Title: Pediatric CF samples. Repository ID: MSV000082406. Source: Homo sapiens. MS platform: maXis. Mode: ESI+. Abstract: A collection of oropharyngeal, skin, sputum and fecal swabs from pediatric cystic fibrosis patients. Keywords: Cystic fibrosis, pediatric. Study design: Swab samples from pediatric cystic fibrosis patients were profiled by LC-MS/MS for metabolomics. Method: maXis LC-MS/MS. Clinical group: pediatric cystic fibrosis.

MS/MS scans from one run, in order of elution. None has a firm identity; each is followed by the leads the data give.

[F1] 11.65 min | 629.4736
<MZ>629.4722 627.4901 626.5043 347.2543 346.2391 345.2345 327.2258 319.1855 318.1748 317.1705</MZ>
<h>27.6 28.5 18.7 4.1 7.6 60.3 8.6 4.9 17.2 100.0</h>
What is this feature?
Tentative composition C39H65O6+. This scan alone may not settle the call. Much of the strong signal is not assigned to this ion.

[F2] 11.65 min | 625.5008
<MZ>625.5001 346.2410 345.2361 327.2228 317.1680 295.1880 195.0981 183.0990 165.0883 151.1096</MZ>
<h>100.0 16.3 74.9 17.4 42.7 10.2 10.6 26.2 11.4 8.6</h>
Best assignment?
Tentative composition C35H70NaO7+. Another ion of the same compound would help confirm this.

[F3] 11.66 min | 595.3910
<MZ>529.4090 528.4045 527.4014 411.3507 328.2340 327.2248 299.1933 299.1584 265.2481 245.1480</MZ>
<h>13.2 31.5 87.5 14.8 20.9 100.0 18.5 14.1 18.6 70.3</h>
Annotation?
Unassigned.

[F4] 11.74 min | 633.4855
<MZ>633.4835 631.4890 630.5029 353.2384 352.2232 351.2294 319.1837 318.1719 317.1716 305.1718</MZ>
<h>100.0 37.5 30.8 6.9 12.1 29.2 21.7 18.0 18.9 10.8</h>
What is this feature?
Unknown.

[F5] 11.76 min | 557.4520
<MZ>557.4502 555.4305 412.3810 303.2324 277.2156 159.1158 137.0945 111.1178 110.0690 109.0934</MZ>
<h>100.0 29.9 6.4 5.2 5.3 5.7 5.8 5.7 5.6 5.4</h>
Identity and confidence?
Tentative composition C34H62NaO4+. Another ion of the same compound would help confirm this.

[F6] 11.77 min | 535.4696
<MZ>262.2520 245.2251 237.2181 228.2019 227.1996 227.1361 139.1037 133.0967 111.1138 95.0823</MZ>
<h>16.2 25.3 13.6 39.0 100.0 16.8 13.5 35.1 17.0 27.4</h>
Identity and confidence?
Tentative composition C34H63O4+. This scan alone may not settle the call. Much of the strong signal is not assigned to this ion.

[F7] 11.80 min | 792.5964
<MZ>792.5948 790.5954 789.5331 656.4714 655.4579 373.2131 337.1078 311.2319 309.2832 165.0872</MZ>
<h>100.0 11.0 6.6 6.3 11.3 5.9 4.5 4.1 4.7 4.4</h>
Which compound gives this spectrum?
The ion is C44H83NNaO9+. Another ion of the same compound would help confirm this.

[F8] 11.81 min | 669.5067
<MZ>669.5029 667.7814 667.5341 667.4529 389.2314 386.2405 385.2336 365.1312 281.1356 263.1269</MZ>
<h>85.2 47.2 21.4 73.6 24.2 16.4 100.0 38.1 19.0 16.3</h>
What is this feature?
Tentative composition C42H69O6+. This scan alone may not settle the call.

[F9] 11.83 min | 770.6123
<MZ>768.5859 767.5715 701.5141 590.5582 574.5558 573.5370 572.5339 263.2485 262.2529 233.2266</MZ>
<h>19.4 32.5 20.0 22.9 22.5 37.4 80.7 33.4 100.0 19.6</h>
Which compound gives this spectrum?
Likely formula C44H83NO9 ([M+H]+, ion C44H84NO9+). Likely class: Sphingolipids. Estimated probability 0.83.
Peak assignments: 233.2266 C17H29+; 262.2529 C18H32N+; 574.5558 C38H72NO2+ (C6H12O7 lost)

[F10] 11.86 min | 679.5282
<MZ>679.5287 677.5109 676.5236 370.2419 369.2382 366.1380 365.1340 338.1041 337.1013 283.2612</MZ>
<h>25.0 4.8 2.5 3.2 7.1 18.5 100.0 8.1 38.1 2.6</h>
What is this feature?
Tentative composition C44H71O5+. Another ion of the same compound would help confirm this.

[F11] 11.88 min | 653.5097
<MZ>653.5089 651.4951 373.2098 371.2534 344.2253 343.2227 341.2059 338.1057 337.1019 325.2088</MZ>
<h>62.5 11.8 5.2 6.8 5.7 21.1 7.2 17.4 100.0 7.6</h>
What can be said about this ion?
Tentative composition C37H74KO6+. Another ion of the same compound would help confirm this.

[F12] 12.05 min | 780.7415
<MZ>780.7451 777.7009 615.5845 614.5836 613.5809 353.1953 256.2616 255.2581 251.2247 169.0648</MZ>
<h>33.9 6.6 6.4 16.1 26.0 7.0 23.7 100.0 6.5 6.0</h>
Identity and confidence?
Tentative composition C49H98NO5+.

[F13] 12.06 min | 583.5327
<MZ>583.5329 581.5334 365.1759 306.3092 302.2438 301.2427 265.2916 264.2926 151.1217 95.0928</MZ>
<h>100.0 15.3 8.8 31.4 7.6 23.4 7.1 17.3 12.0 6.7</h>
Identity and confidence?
Small ions: 151.1217 C9H15N2+.

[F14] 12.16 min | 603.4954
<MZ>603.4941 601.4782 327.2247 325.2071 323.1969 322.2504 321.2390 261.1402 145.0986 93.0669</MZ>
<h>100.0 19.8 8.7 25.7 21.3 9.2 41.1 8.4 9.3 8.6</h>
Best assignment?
Tentative composition C36H68NaO5+. Another ion of the same compound would help confirm this.

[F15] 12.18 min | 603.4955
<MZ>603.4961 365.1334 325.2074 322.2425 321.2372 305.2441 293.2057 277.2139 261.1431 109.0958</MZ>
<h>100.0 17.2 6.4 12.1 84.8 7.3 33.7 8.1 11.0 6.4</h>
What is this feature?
Tentative composition C36H68NaO5+. Another ion of the same compound would help confirm this.

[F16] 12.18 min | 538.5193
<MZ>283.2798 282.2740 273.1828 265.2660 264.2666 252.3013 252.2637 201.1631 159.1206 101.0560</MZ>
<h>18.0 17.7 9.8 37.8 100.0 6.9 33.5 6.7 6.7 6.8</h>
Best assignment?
Tentative composition C34H68NO3+. This scan alone may not settle the call.

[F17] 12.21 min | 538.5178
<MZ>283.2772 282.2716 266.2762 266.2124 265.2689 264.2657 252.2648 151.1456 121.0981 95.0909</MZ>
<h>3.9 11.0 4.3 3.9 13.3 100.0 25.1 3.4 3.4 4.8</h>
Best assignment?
The ion is C34H68NO3+. This scan alone may not settle the call. Much of the strong signal is not assigned to this ion.

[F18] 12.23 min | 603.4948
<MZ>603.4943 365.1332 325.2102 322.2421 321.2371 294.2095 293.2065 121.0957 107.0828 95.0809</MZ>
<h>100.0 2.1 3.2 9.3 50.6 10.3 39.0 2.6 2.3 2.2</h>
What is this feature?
Tentative composition C36H68NaO5+. Another ion of the same compound would help confirm this.

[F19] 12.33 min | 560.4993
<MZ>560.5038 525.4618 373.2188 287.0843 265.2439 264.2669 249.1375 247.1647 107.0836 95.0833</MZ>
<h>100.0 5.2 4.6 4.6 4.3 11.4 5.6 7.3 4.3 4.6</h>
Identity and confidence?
Tentative composition C36H66NO3+. This scan alone may not settle the call.

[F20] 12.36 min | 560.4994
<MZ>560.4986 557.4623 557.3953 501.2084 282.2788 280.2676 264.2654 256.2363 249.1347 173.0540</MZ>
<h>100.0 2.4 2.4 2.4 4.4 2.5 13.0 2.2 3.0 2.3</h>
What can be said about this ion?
Tentatively the lipid Cer 34:1;O2 (C34H67NO3, [M+Na]+).

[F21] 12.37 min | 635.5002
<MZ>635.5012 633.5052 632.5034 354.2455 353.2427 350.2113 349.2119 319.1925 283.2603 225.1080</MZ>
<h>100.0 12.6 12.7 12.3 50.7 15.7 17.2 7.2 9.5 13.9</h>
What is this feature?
Tentative composition C40H68NaO4+.

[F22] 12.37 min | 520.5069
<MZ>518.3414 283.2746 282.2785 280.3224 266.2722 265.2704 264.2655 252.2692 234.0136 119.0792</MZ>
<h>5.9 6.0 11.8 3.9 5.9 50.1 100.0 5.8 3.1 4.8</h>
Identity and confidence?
The ion is C34H66NO2+. Another ion of the same compound would help confirm this. Much of the strong signal is not assigned to this ion.

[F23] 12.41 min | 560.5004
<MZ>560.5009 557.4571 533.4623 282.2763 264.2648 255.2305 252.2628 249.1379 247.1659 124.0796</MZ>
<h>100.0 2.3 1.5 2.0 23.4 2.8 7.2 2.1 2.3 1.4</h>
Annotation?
Tentatively the lipid Cer 34:1;O2 (C34H67NO3, [M+Na]+). Estimated probability 0.60.
Peak assignments: 247.1659 C14H24NaO2+; 255.2305 C16H31O2+; 264.2648 C16H35NNa+; 560.5009 C34H67NNaO3+ precursor

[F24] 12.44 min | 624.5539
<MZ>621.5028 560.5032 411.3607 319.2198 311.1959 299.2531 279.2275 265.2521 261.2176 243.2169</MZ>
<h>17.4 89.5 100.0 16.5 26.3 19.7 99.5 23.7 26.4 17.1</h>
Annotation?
Tentative composition C38H74NO5+. This scan alone may not settle the call. Much of the strong signal is not assigned to this ion.

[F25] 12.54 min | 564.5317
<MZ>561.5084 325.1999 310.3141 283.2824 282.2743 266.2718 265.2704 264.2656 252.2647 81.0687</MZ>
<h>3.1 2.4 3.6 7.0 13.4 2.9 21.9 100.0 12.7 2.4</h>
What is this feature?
Tentative composition C36H70NO3+. This scan alone may not settle the call. Much of the strong signal is not assigned to this ion.

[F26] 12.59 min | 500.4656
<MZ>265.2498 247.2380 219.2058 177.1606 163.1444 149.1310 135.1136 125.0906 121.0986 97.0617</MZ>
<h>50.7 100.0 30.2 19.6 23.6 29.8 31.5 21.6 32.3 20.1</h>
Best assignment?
The ion is C30H62NO4+. This scan alone may not settle the call. Much of the strong signal is not assigned to this ion.

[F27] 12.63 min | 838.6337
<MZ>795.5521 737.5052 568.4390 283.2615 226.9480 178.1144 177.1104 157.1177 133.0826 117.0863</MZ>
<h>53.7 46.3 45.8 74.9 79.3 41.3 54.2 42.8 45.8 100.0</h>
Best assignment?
Tentative composition C46H89NNaO10+. Another ion of the same compound would help confirm this.

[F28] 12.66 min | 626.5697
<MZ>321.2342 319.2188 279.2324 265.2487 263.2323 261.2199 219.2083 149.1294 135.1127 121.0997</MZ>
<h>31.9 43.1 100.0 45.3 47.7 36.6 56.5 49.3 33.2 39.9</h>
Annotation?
Likely formula C38H72O5 ([M+NH4]+, ion C38H76NO5+). Much of the strong signal is not assigned to this ion.

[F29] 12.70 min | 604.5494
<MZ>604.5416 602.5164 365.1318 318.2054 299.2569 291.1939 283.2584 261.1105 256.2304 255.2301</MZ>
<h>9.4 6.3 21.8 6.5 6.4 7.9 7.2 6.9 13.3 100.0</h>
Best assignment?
Tentative composition C35H74NO6+. Estimated probability 0.66.
Peak assignments: 255.2301 C16H31O2+; 299.2569 C18H35O3+
Ranked candidates for C35H70O6 [M+NH4]+: CCCCCCCCCCCCCOCCOCCOCCOCCOC(=O)CCCCCCCCCCCCC (in silico), p=0.17; other, p=0.83

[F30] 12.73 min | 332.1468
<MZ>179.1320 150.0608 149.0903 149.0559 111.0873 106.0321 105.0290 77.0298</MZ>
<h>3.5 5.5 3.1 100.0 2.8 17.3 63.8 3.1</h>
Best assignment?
Tentative composition C18H22NO5+. This scan alone may not settle the call. Much of the strong signal is not assigned to this ion.
